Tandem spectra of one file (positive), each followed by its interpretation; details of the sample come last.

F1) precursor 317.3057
107.0706 100 C4H11O3+
315.1575 11
176.8354 10
232.1745 9
Annotation: Ion formula probably C19H41O3+. Observed at 7.2 min.

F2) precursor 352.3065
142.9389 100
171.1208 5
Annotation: Ion formula probably C18H42NO5+. Another ion of the same compound would help confirm this. Some main peaks are unassigned, so the spectrum may be mixed. Observed at 6.5 min.

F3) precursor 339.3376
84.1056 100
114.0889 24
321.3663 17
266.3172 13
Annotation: The ion is C21H43N2O+. A better scan would help confirm this. Some main peaks are unassigned, so the spectrum may be mixed. Observed at 6.8 min.

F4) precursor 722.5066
133.0864 100 C6H13O3+
291.2328 71 C19H31O2+
247.2066 54 C17H27O+
177.1129 28 C8H17O4+
121.0652 16 C8H9O+
147.0809 15 C10H11O+
165.0918 15 C10H13O2+
209.1179 8 C12H17O3+
131.0710 8 C6H11O3+
149.0970 7 C10H13O+
273.2213 6 C19H29O+
175.0978 6 C8H15O4+
191.1068 5 C12H15O2+
335.2600 5 C21H35O3+
Annotation: Tentatively CCCCCCCCCc1ccc(OCCOCCOCCOCCOCCOCCOCCOCCOCCOCCOCCO)cc1 or a related isomer (C37H68O12, [M+NH4]+). Class: Phenol ethers. Observed at 6.4 min.
Structure candidates for C37H68O12 [M+NH4]+, most likely first: CCCCCCCCCc1ccc(OCCOCCOCCOCCOCCOCCOCCOCCOCCOCCOCCO)cc1: 39% | CCCCCCC(C)(C)c1ccc(OCCOCCOCCOCCOCCOCCOCCOCCOCCOCCOCCO)cc1: 5% | CCC(C)CCC(CC)c1ccc(OCCOCCOCCOCCOCCOCCOCCOCCOCCOCCOCCO)cc1: 5% | CCCCCC(C)(CC)c1ccc(OCCOCCOCCOCCOCCOCCOCCOCCOCCOCCOCCO)cc1: 4% | not listed: 47%

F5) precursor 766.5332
133.0863 100 C6H13O3+
291.2327 65 C19H31O2+
247.2063 58 C17H27O+
177.1127 22 C8H17O4+
165.0913 18 C10H13O2+
121.0649 15 C8H9O+
131.0706 12 C6H11O3+
147.0806 11 C10H11O+
273.2213 8 C19H29O+
149.0967 7 C10H13O+
191.1070 6 C12H15O2+
175.0974 6 C8H15O4+
209.1175 5 C12H17O3+
193.1237 5 C12H17O2+
Annotation: Tentatively CCCCCCCCCc1ccc(OCCOCCOCCOCCOCCOCCOCCOCCOCCOCCOCCOCCO)cc1 or a related isomer (C39H72O13, [M+NH4]+). Class: Phenol ethers. Observed at 6.4 min.
Structure candidates for C39H72O13 [M+NH4]+, most likely first: CCCCCCCCCc1ccc(OCCOCCOCCOCCOCCOCCOCCOCCOCCOCCOCCOCCO)cc1: 36% | CCC(C)CCC(CC)c1ccc(OCCOCCOCCOCCOCCOCCOCCOCCOCCOCCOCCOCCO)cc1: 4% | CCCCCCC(C)(C)c1ccc(OCCOCCOCCOCCOCCOCCOCCOCCOCCOCCOCCOCCO)cc1: 3% | not listed: 57%

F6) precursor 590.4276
133.0862 100
291.2323 78 C19H31O2+
247.2063 43 C17H27O+
165.0911 32 C10H13O2+
177.1124 23
121.0650 23 C8H9O+
209.1176 15 C12H17O3+
147.0808 10 C10H11O+
335.2612 7
149.0970 7 C10H13O+
131.0710 6 C6H11O3+
221.1401 6
273.2228 5 C19H29O+
447.2611 4 C22H39O9+
Annotation: Tentatively CCCCCCCCCc1ccc(OCCOCCOCCOCCOCCOCCOCCOCCO)cc1 or a related isomer (C31H56O9, [M+NH4]+). Observed at 7.1 min.
Structure candidates for C31H56O9 [M+NH4]+, most likely first: CCCCCCCCCc1ccc(OCCOCCOCCOCCOCCOCCOCCOCCO)cc1: 29% | CCC(C)CCC(CC)c1ccc(OCCOCCOCCOCCOCCOCCOCCOCCO)cc1: 4% | CCCCCCC(C)(C)c1ccc(OCCOCCOCCOCCOCCOCCOCCOCCO)cc1: 4% | CCCCC(CCCC)c1ccc(OCCOCCOCCOCCOCCOCCOCCOCCO)cc1: 3% | not listed: 60%

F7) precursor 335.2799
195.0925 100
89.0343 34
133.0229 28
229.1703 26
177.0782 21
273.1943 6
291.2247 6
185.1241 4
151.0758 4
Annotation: The ion is C18H39O5+. A better scan would help confirm this. Some main peaks are unassigned, so the spectrum may be mixed. Observed at 6.5 min.

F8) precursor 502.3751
133.0863 100
291.2327 70
165.0915 64 C10H13O2+
359.2073 46 C18H31O7+
247.2064 41 C17H27O+
121.0651 38 C8H9O+
177.1127 28
209.1177 27 C12H17O3+
147.0809 12 C10H11O+
315.1808 8 C16H27O6+
271.1549 8 C14H23O5+
485.3482 7 C27H49O7+ loss of NH3
335.2588 4
Annotation: Tentatively CCCCCCCCCc1ccc(OCCOCCOCCOCCOCCOCCO)cc1 or a related isomer (C27H48O7, [M+NH4]+). Class: Benzene and substituted derivatives. Observed at 7.0 min.
Structure candidates for C27H48O7 [M+NH4]+, most likely first: CCCCCCCCCc1ccc(OCCOCCOCCOCCOCCOCCO)cc1: 37% | CCCCCCC(C)(C)c1ccc(OCCOCCOCCOCCOCCOCCO)cc1: 29% | CCC(C)CCC(CC)c1ccc(OCCOCCOCCOCCOCCOCCO)cc1: 4% | not listed: 30%

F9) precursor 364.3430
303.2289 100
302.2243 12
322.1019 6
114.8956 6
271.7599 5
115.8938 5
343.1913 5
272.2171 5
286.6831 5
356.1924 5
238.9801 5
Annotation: Ion formula probably C20H46NO4+. Another ion of the same compound would help confirm this. Some main peaks are unassigned, so the spectrum may be mixed. Observed at 6.8 min.

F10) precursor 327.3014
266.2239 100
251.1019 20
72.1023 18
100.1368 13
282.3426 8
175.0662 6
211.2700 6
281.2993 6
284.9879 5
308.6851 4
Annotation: Ion formula probably C19H39N2O2+. Observed at 7.1 min.

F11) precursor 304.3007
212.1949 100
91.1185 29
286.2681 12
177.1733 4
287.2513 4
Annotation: Ion formula probably C21H38N+. A better scan would help confirm this. Some main peaks are unassigned, so the spectrum may be mixed. Observed at 6.4 min.

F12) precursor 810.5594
133.0864 100 C6H13O3+
291.2326 82 C19H31O2+
247.2065 68 C17H27O+
177.1128 25 C8H17O4+
121.0649 17 C8H9O+
165.0918 14 C10H13O2+
147.0809 14 C10H11O+
131.0709 11 C6H11O3+
149.0965 9 C10H13O+
273.2229 9 C19H29O+
175.0978 8 C8H15O4+
193.1239 6
209.1187 5 C12H17O3+
221.1401 5
117.0921 5 C6H13O2+
289.2542 5 C20H33O+
335.2622 5
163.1125 4 C11H15O+
Annotation: Tentatively CCCCCCCCCc1ccc(OCCOCCOCCOCCOCCOCCOCCOCCOCCOCCOCCOCCOCCO)cc1 or a related isomer (C41H76O14, [M+NH4]+). Class: Phenol ethers. Observed at 6.4 min.
Structure candidates for C41H76O14 [M+NH4]+, most likely first: CCCCCCCCCc1ccc(OCCOCCOCCOCCOCCOCCOCCOCCOCCOCCOCCOCCOCCO)cc1: 38% | CCC(C)CCC(CC)c1ccc(OCCOCCOCCOCCOCCOCCOCCOCCOCCOCCOCCOCCOCCO)cc1: 6% | CCCCCCC(C)(C)c1ccc(OCCOCCOCCOCCOCCOCCOCCOCCOCCOCCOCCOCCOCCO)cc1: 5% | CCCCCC(C)(CC)c1ccc(OCCOCCOCCOCCOCCOCCOCCOCCOCCOCCOCCOCCOCCO)cc1: 4% | not listed: 47%

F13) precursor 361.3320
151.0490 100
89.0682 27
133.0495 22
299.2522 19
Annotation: The ion is C21H45O4+. A better scan would help confirm this. Some main peaks are unassigned, so the spectrum may be mixed. Observed at 7.3 min.

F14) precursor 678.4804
133.0863 100 C6H13O3+
291.2326 67 C19H31O2+
247.2063 50 C17H27O+
177.1125 26 C8H17O4+
165.0914 17 C10H13O2+
274.8823 13
121.0649 13 C8H9O+
147.0813 11 C10H11O+
131.0706 9 C6H11O3+
209.1181 8 C12H17O3+
273.2220 7 C19H29O+
149.0972 5 C10H13O+
175.0973 5 C8H15O4+
468.1118 5
335.2601 5 C21H35O3+
163.1128 5 C11H15O+
Annotation: Tentatively CCCCCCCCCc1ccc(OCCOCCOCCOCCOCCOCCOCCOCCOCCOCCO)cc1 or a related isomer (C35H64O11, [M+NH4]+). Class: Phenol ethers. Observed at 6.5 min.
Structure candidates for C35H64O11 [M+NH4]+, most likely first: CCCCCCCCCc1ccc(OCCOCCOCCOCCOCCOCCOCCOCCOCCOCCO)cc1: 34% | CC(C)CC(C)CC(C)c1ccc(OCCOCCOCCOCCOCCOCCOCCOCCOCCOCCO)cc1: 6% | CCC(C)CCC(CC)c1ccc(OCCOCCOCCOCCOCCOCCOCCOCCOCCOCCO)cc1: 6% | CCCCCCC(C)(C)c1ccc(OCCOCCOCCOCCOCCOCCOCCOCCOCCOCCO)cc1: 4% | CC(C)CCCCCCc1ccc(OCCOCCOCCOCCOCCOCCOCCOCCOCCOCCO)cc1: 3% | not listed: 47%

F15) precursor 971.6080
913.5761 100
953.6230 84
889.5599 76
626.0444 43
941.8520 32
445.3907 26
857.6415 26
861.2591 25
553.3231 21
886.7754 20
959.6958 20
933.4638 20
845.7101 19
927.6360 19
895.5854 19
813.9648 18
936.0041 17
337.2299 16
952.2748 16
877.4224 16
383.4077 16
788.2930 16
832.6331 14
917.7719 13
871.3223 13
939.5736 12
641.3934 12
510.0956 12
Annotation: Ion formula probably C50H87N2O16+. Another ion of the same compound would help confirm this. Observed at 6.9 min.

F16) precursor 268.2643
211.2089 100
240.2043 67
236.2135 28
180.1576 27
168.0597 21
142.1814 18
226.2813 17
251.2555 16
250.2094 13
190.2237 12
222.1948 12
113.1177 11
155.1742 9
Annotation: Ion formula probably C17H34NO+. A better scan would help confirm this. Some main peaks are unassigned, so the spectrum may be mixed. Observed at 6.5 min.

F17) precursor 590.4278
133.0863 100
291.2328 71 C19H31O2+
247.2064 46 C17H27O+
165.0915 30 C10H13O2+
177.1127 28
121.0651 20 C8H9O+
209.1178 13 C12H17O3+
147.0809 11 C10H11O+
273.2224 6 C19H29O+
335.2589 6
447.2606 5 C22H39O9+
131.0706 5 C6H11O3+
191.1072 4 C12H15O2+
Annotation: Tentatively CCCCCCCCCc1ccc(OCCOCCOCCOCCOCCOCCOCCOCCO)cc1 or a related isomer (C31H56O9, [M+NH4]+). Observed at 6.8 min.
Structure candidates for C31H56O9 [M+NH4]+, most likely first: CCCCCCCCCc1ccc(OCCOCCOCCOCCOCCOCCOCCOCCO)cc1: 32% | CCCCCCC(C)(C)c1ccc(OCCOCCOCCOCCOCCOCCOCCOCCO)cc1: 6% | CCC(C)CCC(CC)c1ccc(OCCOCCOCCOCCOCCOCCOCCOCCO)cc1: 4% | CCCCC(CCCC)c1ccc(OCCOCCOCCOCCOCCOCCOCCOCCO)cc1: 4% | CCCCCC(C)(CC)c1ccc(OCCOCCOCCOCCOCCOCCOCCOCCO)cc1: 3% | not listed: 51%

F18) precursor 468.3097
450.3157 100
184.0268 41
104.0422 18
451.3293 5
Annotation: Ion formula probably C22H47NO7P+. A better scan would help confirm this. Some main peaks are unassigned, so the spectrum may be mixed. Observed at 6.4 min.

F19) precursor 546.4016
133.0863 100
291.2326 68 C19H31O2+
247.2062 42 C17H27O+
165.0914 39 C10H13O2+
121.0651 26 C8H9O+
177.1126 24
209.1178 20 C12H17O3+
403.2333 17 C20H35O8+
147.0810 9 C10H11O+
529.3761 6 C29H53O8+ loss of NH3
335.2593 5
315.1816 4 C16H27O6+
273.2222 4 C19H29O+
Annotation: Tentatively CCCCCCCCCc1ccc(OCCOCCOCCOCCOCCOCCOCCO)cc1 or a related isomer (C29H52O8, [M+NH4]+). Observed at 6.7 min.
Structure candidates for C29H52O8 [M+NH4]+, most likely first: CCCCCCCCCc1ccc(OCCOCCOCCOCCOCCOCCOCCO)cc1: 21% | CCCCCCC(C)(C)c1ccc(OCCOCCOCCOCCOCCOCCOCCO)cc1: 17% | not listed: 62%

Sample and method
Organism or sample type: Homo sapiens
MS platform: LTQ Orbitrap Velos
Run details: time: 48 h; material: cells; treatment: viral protein N plasmid; strain: HEK293T
Study: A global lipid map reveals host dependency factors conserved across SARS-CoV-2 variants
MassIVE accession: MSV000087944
